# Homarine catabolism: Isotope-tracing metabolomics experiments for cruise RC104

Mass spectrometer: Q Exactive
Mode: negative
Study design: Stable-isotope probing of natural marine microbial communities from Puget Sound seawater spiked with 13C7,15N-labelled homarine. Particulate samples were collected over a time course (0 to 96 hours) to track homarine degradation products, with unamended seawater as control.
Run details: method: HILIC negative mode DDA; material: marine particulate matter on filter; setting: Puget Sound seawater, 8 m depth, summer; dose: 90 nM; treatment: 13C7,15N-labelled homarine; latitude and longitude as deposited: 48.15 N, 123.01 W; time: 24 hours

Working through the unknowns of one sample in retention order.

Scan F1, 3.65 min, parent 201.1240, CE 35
64.9236 1; 70.0286 1; 87.0553 4 C3H7N2O-
88.0392 30 C3H6NO2-; 99.0437 1; 116.9274 3
127.1117 1; 129.0147 6; 129.1022 2 C6H13N2O- (loss of C3H4O2)
130.0864 15 C6H12NO2- (loss of C3H5NO); 137.0346 2; 139.0755 1
140.1073 2 C8H14NO- (loss of CH3NO2); 143.0340 2; 151.1340 1
155.1433 1; 157.1338 37 C8H17N2O- (loss of CO2); 174.0663 1
188.0314 1; 201.1240 100 C9H17N2O3- precursor
Result: [M-H]- of C9H18N2O3; probably Ala-Leu, CC(C)CC(NC(=O)C(C)N)C(=O)O or a near isomer. Class: Carboxylic acids and derivatives.
Possible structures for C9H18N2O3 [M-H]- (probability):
0.79 Ala-Leu, CC(C)CC(NC(=O)C(C)N)C(=O)O
0.03 Ala-Ile, CCC(C)C(NC(=O)C(C)N)C(=O)O
0.18 none of these

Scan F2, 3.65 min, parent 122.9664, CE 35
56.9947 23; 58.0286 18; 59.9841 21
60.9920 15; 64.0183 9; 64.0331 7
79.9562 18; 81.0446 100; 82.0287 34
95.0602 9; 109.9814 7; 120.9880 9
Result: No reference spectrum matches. No confident formula.

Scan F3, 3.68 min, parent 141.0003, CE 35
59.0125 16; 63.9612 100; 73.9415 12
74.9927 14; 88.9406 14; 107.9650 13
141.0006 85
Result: Reads as inorganic or metal-containing ion. A better scan would help confirm this.

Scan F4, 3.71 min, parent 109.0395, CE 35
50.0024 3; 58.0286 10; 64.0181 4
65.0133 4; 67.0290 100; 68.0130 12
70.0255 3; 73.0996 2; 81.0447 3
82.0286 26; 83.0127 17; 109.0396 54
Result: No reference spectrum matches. No confident formula. Neutral losses: HCN to 82.0286, C2H2O to 67.0290. By mass alone: 82.0286 C4H4NO-, 68.0130 C3H2NO-, 67.0290 C3H3N2-.

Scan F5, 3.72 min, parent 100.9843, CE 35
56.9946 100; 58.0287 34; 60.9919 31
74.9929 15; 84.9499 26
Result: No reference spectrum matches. No confident formula. Neutral losses: CO2 to 56.9946.

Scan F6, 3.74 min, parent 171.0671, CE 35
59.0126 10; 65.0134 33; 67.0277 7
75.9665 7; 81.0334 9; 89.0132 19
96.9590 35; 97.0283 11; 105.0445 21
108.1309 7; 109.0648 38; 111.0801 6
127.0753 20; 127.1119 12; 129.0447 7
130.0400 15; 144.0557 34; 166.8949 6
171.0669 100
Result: Tentative composition C9H7N4-. The call may need more than this one scan.

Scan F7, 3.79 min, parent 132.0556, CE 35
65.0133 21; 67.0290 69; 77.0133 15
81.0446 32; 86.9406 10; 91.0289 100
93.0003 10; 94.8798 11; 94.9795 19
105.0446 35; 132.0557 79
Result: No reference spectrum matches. No confident formula. Neutral losses: HCN to 105.0446. By mass alone: 105.0446 C6H5N2-, 91.0289 C5H3N2-.

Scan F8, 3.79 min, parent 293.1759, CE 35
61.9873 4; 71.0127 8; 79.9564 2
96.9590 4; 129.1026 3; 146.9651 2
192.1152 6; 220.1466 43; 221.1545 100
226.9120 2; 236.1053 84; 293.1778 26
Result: Composition C17H25O4-; not identified further. A better scan would help confirm this.

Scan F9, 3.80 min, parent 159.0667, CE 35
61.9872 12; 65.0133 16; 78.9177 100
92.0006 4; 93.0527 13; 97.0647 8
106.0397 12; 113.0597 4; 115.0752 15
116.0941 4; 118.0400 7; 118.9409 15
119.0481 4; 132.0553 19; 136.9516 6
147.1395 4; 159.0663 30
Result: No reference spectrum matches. No confident formula. Neutral losses: HCN to 132.0553, CO2 to 115.0752. By mass alone: 132.0553 C7H6N3-, 118.0400 C6H4N3-, 115.0752 C6H11O2-, 106.0397 C5H4N3-, 97.0647 C6H9O-.

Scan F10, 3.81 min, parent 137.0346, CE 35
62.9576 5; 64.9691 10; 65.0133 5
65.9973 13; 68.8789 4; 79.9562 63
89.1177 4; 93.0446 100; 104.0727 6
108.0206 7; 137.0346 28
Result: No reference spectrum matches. No confident formula. Neutral losses: CO2 to 93.0446. By mass alone: 93.0446 C5H5N2-.

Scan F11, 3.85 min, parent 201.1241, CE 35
53.9526 1; 58.9112 2; 61.9872 2
63.9276 2; 68.0487 1; 87.0074 2
87.0552 7 C3H7N2O-; 88.0392 28 C3H6NO2-; 116.9274 5
120.0162 2; 129.1024 3 C6H13N2O- (loss of C3H4O2); 130.0864 20 C6H12NO2- (loss of C3H5NO)
130.9252 2; 137.0346 3; 140.1069 3 C8H14NO- (loss of CH3NO2)
157.1338 50 C8H17N2O- (loss of CO2); 194.8073 2; 201.1240 100 C9H17N2O3- precursor
Result: [M-H]- of C9H18N2O3; probably Ala-Leu, CC(C)CC(NC(=O)C(C)N)C(=O)O or a near isomer. Class: Carboxylic acids and derivatives.
Possible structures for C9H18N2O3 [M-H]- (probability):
0.79 Ala-Leu, CC(C)CC(NC(=O)C(C)N)C(=O)O
0.03 Ala-Ile, CCC(C)C(NC(=O)C(C)N)C(=O)O
0.18 none of these

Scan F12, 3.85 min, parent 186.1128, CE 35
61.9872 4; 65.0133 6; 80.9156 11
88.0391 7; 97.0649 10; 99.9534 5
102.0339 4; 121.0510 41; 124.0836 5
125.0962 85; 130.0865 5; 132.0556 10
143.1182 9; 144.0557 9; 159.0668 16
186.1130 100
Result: Ion C9H16NO3-, likely [M-H]- of C9H17NO3; structure open.

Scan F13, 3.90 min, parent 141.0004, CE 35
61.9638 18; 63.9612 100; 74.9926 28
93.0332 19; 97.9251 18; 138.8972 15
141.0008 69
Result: Reads as inorganic or metal-containing ion. A better scan would help confirm this.

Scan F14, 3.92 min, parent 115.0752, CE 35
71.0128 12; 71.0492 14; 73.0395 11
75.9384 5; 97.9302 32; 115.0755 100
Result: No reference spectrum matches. No confident formula. By mass alone: 73.0395 C2H5N2O-, 71.0128 C3H3O2-.

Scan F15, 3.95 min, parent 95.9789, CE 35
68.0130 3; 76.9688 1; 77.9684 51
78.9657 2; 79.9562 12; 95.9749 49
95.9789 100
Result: Reads as inorganic or metal-containing ion.

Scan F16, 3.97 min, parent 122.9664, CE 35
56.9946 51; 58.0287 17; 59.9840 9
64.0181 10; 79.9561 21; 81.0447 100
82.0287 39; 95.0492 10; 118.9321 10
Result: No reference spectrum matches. No confident formula.

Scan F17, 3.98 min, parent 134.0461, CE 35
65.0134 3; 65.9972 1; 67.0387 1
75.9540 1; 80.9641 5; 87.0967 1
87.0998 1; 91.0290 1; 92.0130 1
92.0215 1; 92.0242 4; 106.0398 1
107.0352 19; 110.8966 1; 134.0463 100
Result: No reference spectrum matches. No confident formula. Neutral losses: HCN to 107.0352. By mass alone: 107.0352 C4H3N4-, 92.0242 C4H2N3-.

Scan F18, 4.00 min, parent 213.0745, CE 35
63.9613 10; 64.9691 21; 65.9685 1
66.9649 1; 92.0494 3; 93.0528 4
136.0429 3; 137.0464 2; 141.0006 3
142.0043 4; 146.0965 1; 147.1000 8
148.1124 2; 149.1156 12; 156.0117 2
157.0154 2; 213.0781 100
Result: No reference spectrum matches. No confident formula. By mass alone: 92.0494 C6H6N-. The spectrum may be mixed.

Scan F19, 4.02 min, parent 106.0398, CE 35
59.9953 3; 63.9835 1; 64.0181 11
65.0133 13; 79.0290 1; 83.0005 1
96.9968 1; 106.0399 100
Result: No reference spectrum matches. No confident formula. By mass alone: 79.0290 C4H3N2-, 64.0181 C4H2N-.
